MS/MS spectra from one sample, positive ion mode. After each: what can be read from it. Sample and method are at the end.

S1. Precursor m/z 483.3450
[83.088,9]
[95.087,12] [C7H11+]
[97.101,37] [C7H13+]
[109.099,17]
[109.105,6]
[125.096,63] [C8H13O+]
[125.130,4]
[135.082,8]
[171.103,63]
[189.986,4]
[227.128,25] [C12H19O4+]
[227.141,6]
[443.207,100]
[444.215,6]
Result: Tentative composition C26H47N2O6+. The call may need more than this one scan. Confidence 0.57. Elutes at 603 s.
Candidates for C26H43NO6 [M+NH4]+, with the chance of each: glycohyocholic acid, CC(CCC(=O)NCC(=O)O)C1CCC2C3C(O)C(O)C4CC(O)CCC4(C)C3CCC12C, p=0.08; CC(CCC(=O)NCC(=O)O)C1CCC2C3(O)CCC4CC(O)CCC4(C)C3CC(O)C12C, p=0.04; glycocholic acid, CC(CCC(=O)NCC(=O)O)C1CCC2C3C(O)CC4CC(O)CCC4(C)C3CC(O)C12C, p=0.03; none of these, p=0.85

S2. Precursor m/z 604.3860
[87.042,11]
[87.052,23]
[100.110,11]
[103.039,74] [C4H7O3+]
[131.067,36]
[131.074,14]
[133.084,16]
[147.064,35] [C6H11O4+]
[160.074,12] [C10H10NO+]
[165.088,11]
[165.099,31]
[173.102,11]
[175.098,36] [C8H15O4+]
[191.093,36]
[207.127,13]
[219.121,13] [C10H19O5+]
[235.134,17] [C14H19O3+]
[247.205,23] [C17H27O+]
[273.222,15] [C19H29O+]
[291.236,100]
[329.185,11]
[330.205,19] [C20H28NO3+]
[457.228,10]
[460.192,11]
[461.260,12]
[462.264,15]
[537.288,11]
[587.389,16]
Result: Tentative composition C34H54NO8+. Confidence 0.57. Elutes at 609 s.

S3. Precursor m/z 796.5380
[89.060,3] [C4H9O2+]
[131.072,3]
[133.087,14] [C6H13O3+]
[175.099,4]
[177.113,7] [C8H17O4+]
[219.124,2] [C10H19O5+]
[221.142,3]
[233.189,1] [C16H25O+]
[235.136,1]
[265.169,2]
[277.217,8] [C18H29O2+]
[279.163,2]
[321.243,3] [C20H33O3+]
[353.217,1] [C16H33O8+]
[397.246,1]
[667.385,1] [C32H59O14+]
[779.516,27] [C40H75O14+ (loss of NH3)]
[780.523,10]
[796.543,100] [C40H78NO14+ precursor]
Result: Tentatively Triton X-100.13, CC(C)(C)CC(C)(C)c1ccc(OCCOCCOCCOCCOCCOCCOCCOCCOCCOCCOCCOCCOCCO)cc1 (C40H74O14, [M+NH4]+). Confidence 0.64. Elutes at 586 s.
Candidates for C40H74O14 [M+NH4]+, with the chance of each: Triton X-100.13, CC(C)(C)CC(C)(C)c1ccc(OCCOCCOCCOCCOCCOCCOCCOCCOCCOCCOCCOCCOCCO)cc1, p=0.64; none of these, p=0.36

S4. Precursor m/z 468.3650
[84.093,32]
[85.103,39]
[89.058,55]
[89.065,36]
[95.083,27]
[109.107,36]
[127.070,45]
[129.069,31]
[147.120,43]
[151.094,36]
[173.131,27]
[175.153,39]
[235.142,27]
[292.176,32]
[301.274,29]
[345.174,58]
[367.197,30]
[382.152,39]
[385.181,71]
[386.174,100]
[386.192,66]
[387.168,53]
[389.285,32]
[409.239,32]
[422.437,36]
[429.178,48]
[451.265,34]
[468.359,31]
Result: Tentative composition C27H50NO5+. The call may need more than this one scan. Elutes at 635 s.

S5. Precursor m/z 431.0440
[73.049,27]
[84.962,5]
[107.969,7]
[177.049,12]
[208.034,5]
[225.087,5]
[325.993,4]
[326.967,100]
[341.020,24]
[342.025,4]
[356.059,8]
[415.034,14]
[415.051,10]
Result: Reads as inorganic or metal-containing ion. A better scan would help confirm this. Confidence 0.64. Elutes at 877 s.

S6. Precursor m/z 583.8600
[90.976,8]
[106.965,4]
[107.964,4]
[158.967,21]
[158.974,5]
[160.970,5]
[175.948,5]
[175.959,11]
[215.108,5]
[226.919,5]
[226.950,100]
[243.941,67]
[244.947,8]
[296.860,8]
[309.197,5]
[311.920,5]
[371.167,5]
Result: Reads as inorganic or metal-containing ion. Confidence 0.65. Elutes at 992 s.

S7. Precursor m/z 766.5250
[87.044,6] [C4H7O2+]
[89.059,5] [C4H9O2+]
[131.069,5]
[133.087,36] [C6H13O3+]
[163.076,2] [C10H11O2+]
[175.091,2]
[175.099,7]
[177.110,14]
[177.118,9]
[191.110,3]
[219.123,4] [C10H19O5+]
[221.143,5]
[247.206,4] [C17H27O+]
[255.159,3] [C14H23O4+]
[265.164,7] [C12H25O6+]
[273.226,2]
[291.231,20] [C19H31O2+]
[299.185,3] [C16H27O5+]
[309.189,5] [C14H29O7+]
[335.261,15]
[336.253,3] [C20H34NO3+]
[397.246,5]
[441.277,3]
[623.356,2]
[749.503,29] [C39H73O13+ (loss of NH3)]
[749.524,9]
[750.512,19]
[766.530,100] [C39H76NO13+ precursor]
Result: Tentative composition C39H76NO13+. Confidence 0.57. Elutes at 617 s.

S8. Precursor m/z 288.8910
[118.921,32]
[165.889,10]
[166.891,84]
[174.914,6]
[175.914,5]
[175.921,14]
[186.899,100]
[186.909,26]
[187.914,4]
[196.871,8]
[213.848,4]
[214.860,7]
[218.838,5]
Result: Reads as inorganic or metal-containing ion. Confidence 0.80. Elutes at 994 s.

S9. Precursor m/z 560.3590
[87.044,21] [C4H7O2+]
[103.042,100]
[121.066,26]
[131.071,60] [C6H11O3+]
[133.088,12]
[147.068,43]
[147.080,11] [C10H11O+]
[163.096,15] [C7H15O4+]
[165.090,31] [C10H13O2+]
[175.093,25]
[175.102,9]
[179.108,15] [C11H15O2+]
[209.120,21]
[228.167,13]
[247.203,39]
[247.218,18]
[248.206,17]
[253.141,9] [C14H21O4+]
[271.147,12] [C21H19+]
[285.168,17] [C15H25O5+]
[285.183,16] [C19H25O2+]
[291.240,37]
[291.249,13]
[335.264,15]
[362.172,10]
[417.214,21]
[418.210,14]
[445.313,13]
Result: Tentative composition C32H50NO7+. Confidence 0.85. Elutes at 608 s.

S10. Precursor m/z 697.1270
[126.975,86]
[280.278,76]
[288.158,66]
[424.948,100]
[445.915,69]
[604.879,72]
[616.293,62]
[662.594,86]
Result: Reads as inorganic or metal-containing ion. Confidence 0.65. Elutes at 919 s.

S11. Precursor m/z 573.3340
[103.078,21]
[135.081,26] [C9H11O+]
[143.049,24] [C10H7O+]
[151.074,25] [C9H11O2+]
[152.107,24] [C9H14NO+]
[195.109,35]
[219.105,21]
[250.988,25]
[263.064,21] [C12H11N2O5+]
[265.036,22]
[290.311,66]
[343.986,23]
[363.065,21]
[418.256,23] [C24H36NO5+]
[426.220,51] [C32H28N+]
[427.272,21]
[447.290,23] [C30H39O3+]
[448.221,21]
[449.230,38] [C28H33O5+]
[452.872,22]
[472.456,22]
[473.208,100] [C28H29N2O5+]
[492.212,21]
[515.437,27]
[529.370,22]
[533.315,25]
[556.420,25]
[562.560,26]
Result: Tentatively COCC(NC(=O)C(NC(=O)C(CCCc1ccc(-c2ccccc2)c(C)c1)CC(=O)O)C(C)(C)C)c1ccccc1 (C35H44N2O5, [M+H]+). Confidence 0.51. Elutes at 723 s.

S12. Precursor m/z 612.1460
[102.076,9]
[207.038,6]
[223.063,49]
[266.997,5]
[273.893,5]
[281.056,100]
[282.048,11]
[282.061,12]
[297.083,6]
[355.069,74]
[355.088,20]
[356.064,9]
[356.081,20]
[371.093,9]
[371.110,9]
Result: Reads as siloxane background ion. Confidence 0.95. Elutes at 819 s.

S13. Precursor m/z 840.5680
[87.047,1]
[89.057,1]
[89.066,1]
[113.133,1] [C8H17+]
[121.070,1]
[131.074,2]
[133.084,6] [C6H13O3+]
[133.093,3]
[175.096,3] [C8H15O4+]
[177.116,3]
[219.124,1] [C10H19O5+]
[221.138,3] [C10H21O5+]
[233.192,1] [C16H25O+]
[255.161,1]
[265.162,1]
[277.217,4] [C18H29O2+]
[309.189,1] [C14H29O7+]
[309.200,1]
[319.236,1]
[321.245,2]
[353.219,1] [C16H33O8+]
[397.239,1]
[529.324,1] [C24H49O12+]
[779.516,1] [C40H75O14+ (loss of C2H7NO)]
[812.215,1]
[823.545,14] [C42H79O15+ (loss of NH3)]
[824.545,6]
[840.567,100] [C42H82NO15+ precursor]
Result: Tentative composition C42H82NO15+. Confidence 0.83. Elutes at 587 s.

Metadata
Source given for the study: cover crops
Preparation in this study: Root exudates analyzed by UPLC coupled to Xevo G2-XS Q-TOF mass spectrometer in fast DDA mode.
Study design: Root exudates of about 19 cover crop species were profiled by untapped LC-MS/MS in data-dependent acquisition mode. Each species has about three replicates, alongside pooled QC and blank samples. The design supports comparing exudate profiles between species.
Material: root exudate
Dataset: CoverCrop RootExudates LCMS/MS DDA
Tags: cover crops
Accession: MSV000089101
